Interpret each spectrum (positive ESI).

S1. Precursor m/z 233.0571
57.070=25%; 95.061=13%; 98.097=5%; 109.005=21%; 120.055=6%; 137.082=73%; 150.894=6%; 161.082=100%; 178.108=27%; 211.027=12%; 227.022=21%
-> By mass alone: 120.055 C6H6N3+, 95.061 C5H7N2+, 57.070 C4H9+. Elutes at 15.1 min.

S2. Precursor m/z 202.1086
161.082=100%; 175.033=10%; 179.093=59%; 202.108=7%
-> Ion formula probably C10H12N5+. Estimated probability 0.85. Elutes at 15.2 min.
Fragment ions: 202.108: C10H12N5+ precursor; 161.082: C8H9N4+

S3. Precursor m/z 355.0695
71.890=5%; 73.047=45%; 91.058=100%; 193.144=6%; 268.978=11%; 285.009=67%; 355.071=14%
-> Reads as siloxane background ion. Estimated probability 0.95. Elutes at 14.9 min.

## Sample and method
Mass spectrometer: Q Exactive HF
Study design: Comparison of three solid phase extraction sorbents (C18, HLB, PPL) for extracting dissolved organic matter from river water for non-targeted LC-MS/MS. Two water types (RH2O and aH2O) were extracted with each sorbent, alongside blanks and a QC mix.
Run type: blank
Title: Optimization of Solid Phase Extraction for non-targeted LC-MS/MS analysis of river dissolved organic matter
